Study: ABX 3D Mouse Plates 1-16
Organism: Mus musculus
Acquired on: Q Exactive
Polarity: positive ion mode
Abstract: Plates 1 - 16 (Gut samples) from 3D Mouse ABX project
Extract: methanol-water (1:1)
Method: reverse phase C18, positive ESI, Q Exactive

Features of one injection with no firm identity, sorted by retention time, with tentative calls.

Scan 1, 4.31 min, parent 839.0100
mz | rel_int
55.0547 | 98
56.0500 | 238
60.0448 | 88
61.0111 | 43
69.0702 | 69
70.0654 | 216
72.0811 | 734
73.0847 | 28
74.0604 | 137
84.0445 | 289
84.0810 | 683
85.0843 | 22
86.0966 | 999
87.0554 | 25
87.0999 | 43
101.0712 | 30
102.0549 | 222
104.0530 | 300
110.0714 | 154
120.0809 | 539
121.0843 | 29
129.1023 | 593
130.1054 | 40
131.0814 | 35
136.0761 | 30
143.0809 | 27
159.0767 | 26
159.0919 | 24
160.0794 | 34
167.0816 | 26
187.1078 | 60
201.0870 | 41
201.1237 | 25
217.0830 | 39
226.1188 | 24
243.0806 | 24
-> Fragments with one fitting formula: 129.1023 C6H13N2O+, 120.0809 C8H10N+, 110.0714 C5H8N3+, 102.0549 C4H8NO2+, 86.0966 C5H12N+, 84.0810 C5H10N+, 84.0445 C4H6NO+, 74.0604 C3H8NO+, 72.0811 C4H10N+, 70.0654 C4H8N+, 69.0702 C5H9+, 60.0448 C2H6NO+, 56.0500 C3H6N+, 55.0547 C4H7+. Possible markers: 120.0809 (phenylalanine immonium), 110.0714 (histidine immonium), 86.0966 (leucine or isoleucine immonium).

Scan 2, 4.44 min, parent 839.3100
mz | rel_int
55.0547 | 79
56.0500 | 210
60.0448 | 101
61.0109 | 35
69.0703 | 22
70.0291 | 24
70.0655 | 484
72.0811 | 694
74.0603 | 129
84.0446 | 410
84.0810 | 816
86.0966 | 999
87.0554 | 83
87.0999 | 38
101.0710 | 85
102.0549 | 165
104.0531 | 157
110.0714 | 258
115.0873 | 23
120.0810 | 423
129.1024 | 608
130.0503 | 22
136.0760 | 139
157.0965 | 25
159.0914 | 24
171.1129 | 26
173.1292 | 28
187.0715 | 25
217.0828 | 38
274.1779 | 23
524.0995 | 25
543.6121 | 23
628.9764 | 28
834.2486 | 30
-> Fragments with one fitting formula: 136.0760 C8H10NO+, 129.1024 C6H13N2O+, 120.0810 C8H10N+, 110.0714 C5H8N3+, 102.0549 C4H8NO2+, 101.0710 C4H9N2O+, 87.0554 C3H7N2O+, 86.0966 C5H12N+, 84.0810 C5H10N+, 84.0446 C4H6NO+, 74.0603 C3H8NO+, 72.0811 C4H10N+, 70.0655 C4H8N+, 60.0448 C2H6NO+, 56.0500 C3H6N+, 55.0547 C4H7+. Possible markers: 120.0810 (phenylalanine immonium), 110.0714 (histidine immonium), 86.0966 (leucine or isoleucine immonium).

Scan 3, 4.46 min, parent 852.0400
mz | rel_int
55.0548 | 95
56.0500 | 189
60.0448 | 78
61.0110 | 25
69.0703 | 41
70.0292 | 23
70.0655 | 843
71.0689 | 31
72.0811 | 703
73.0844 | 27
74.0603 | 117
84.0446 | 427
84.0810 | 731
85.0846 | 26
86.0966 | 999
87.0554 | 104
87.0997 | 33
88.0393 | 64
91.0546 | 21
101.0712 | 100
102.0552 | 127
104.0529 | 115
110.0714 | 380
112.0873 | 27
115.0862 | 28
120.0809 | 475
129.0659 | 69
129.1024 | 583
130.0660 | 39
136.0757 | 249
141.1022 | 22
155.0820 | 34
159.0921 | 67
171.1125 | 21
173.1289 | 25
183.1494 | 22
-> Fragments with one fitting formula: 159.0921 C10H11N2+, 136.0757 C8H10NO+, 129.1024 C6H13N2O+, 129.0659 C5H9N2O2+, 120.0809 C8H10N+, 110.0714 C5H8N3+, 102.0552 C4H8NO2+, 101.0712 C4H9N2O+, 88.0393 C3H6NO2+, 87.0554 C3H7N2O+, 86.0966 C5H12N+, 84.0810 C5H10N+, 84.0446 C4H6NO+, 74.0603 C3H8NO+, 72.0811 C4H10N+, 70.0655 C4H8N+, 60.0448 C2H6NO+, 56.0500 C3H6N+, 55.0548 C4H7+. Possible markers: 136.0757 (tyrosine immonium), 120.0809 (phenylalanine immonium), 110.0714 (histidine immonium).

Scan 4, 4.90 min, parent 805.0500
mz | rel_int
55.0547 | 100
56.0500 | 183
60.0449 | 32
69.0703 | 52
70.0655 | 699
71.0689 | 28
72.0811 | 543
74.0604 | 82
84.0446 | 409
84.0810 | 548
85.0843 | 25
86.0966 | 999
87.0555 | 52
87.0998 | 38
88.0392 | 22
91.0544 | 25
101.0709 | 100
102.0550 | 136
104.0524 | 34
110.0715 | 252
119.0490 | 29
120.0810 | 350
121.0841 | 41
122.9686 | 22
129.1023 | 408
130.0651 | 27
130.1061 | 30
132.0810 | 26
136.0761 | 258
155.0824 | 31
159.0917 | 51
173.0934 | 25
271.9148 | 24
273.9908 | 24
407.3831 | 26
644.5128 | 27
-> Fragments with one fitting formula: 159.0917 C10H11N2+, 136.0761 C8H10NO+, 129.1023 C6H13N2O+, 120.0810 C8H10N+, 110.0715 C5H8N3+, 102.0550 C4H8NO2+, 101.0709 C4H9N2O+, 87.0555 C3H7N2O+, 86.0966 C5H12N+, 84.0810 C5H10N+, 84.0446 C4H6NO+, 74.0604 C3H8NO+, 72.0811 C4H10N+, 70.0655 C4H8N+, 69.0703 C5H9+, 56.0500 C3H6N+, 55.0547 C4H7+. Possible markers: 136.0761 (tyrosine immonium), 120.0810 (phenylalanine immonium), 110.0715 (histidine immonium).

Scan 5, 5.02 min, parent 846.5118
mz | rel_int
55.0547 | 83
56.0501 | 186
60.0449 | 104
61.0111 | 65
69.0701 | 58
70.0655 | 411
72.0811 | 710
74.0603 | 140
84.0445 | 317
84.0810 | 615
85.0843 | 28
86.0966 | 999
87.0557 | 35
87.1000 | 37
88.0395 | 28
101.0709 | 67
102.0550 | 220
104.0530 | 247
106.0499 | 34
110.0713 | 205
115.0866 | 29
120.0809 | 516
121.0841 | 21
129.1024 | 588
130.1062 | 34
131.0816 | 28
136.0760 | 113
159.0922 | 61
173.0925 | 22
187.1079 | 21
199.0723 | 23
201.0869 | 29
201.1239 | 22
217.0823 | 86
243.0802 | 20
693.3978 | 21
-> Fragments with one fitting formula: 159.0922 C10H11N2+, 136.0760 C8H10NO+, 129.1024 C6H13N2O+, 120.0809 C8H10N+, 110.0713 C5H8N3+, 102.0550 C4H8NO2+, 101.0709 C4H9N2O+, 86.0966 C5H12N+, 84.0810 C5H10N+, 84.0445 C4H6NO+, 74.0603 C3H8NO+, 72.0811 C4H10N+, 70.0655 C4H8N+, 69.0701 C5H9+, 60.0449 C2H6NO+, 56.0501 C3H6N+, 55.0547 C4H7+. Possible markers: 120.0809 (phenylalanine immonium), 110.0713 (histidine immonium), 86.0966 (leucine or isoleucine immonium).

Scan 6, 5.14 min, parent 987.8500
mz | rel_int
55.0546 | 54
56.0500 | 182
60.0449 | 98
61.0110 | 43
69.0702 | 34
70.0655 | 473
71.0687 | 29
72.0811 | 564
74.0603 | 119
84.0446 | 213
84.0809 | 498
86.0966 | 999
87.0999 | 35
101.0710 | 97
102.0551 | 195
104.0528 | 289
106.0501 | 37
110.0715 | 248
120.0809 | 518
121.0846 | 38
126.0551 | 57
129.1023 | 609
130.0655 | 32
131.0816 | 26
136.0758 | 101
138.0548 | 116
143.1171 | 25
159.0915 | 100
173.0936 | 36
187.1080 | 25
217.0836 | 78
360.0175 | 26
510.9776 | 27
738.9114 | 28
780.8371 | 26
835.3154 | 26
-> Fragments with one fitting formula: 159.0915 C10H11N2+, 138.0548 C7H8NO2+, 136.0758 C8H10NO+, 129.1023 C6H13N2O+, 126.0551 C6H8NO2+, 120.0809 C8H10N+, 110.0715 C5H8N3+, 102.0551 C4H8NO2+, 101.0710 C4H9N2O+, 86.0966 C5H12N+, 84.0809 C5H10N+, 84.0446 C4H6NO+, 74.0603 C3H8NO+, 72.0811 C4H10N+, 70.0655 C4H8N+, 60.0449 C2H6NO+, 56.0500 C3H6N+, 55.0546 C4H7+. Possible markers: 120.0809 (phenylalanine immonium), 110.0715 (histidine immonium), 86.0966 (leucine or isoleucine immonium).

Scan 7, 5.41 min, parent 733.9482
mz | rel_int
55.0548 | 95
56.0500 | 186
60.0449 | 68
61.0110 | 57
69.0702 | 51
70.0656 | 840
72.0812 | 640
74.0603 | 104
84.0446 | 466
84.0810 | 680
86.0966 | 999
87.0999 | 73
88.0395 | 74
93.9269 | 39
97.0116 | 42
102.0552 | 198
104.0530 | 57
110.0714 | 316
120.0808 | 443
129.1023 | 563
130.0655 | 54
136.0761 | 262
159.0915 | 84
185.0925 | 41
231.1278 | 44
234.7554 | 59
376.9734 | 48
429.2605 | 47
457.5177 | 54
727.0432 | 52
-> Fragments with one fitting formula: 159.0915 C10H11N2+, 136.0761 C8H10NO+, 130.0655 C9H8N+, 129.1023 C6H13N2O+, 120.0808 C8H10N+, 110.0714 C5H8N3+, 102.0552 C4H8NO2+, 88.0395 C3H6NO2+, 86.0966 C5H12N+, 84.0810 C5H10N+, 84.0446 C4H6NO+, 74.0603 C3H8NO+, 72.0812 C4H10N+, 70.0656 C4H8N+, 69.0702 C5H9+, 60.0449 C2H6NO+, 56.0500 C3H6N+, 55.0548 C4H7+. Possible markers: 136.0761 (tyrosine immonium), 120.0808 (phenylalanine immonium), 110.0714 (histidine immonium).

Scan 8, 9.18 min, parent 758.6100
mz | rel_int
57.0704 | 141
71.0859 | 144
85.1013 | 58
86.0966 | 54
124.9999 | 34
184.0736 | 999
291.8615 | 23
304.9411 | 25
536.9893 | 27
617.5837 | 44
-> Fragments with one fitting formula: 86.0966 C5H12N+, 85.1013 C6H13+, 71.0859 C5H11+, 57.0704 C4H9+.

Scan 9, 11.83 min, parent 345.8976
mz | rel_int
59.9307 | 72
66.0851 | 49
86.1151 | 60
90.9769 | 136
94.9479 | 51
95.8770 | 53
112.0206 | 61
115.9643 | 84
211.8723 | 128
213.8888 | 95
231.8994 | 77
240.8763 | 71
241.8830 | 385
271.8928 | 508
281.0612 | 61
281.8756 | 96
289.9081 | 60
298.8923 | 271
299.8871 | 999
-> Likely inorganic or metal-containing ion. (p = 0.80)
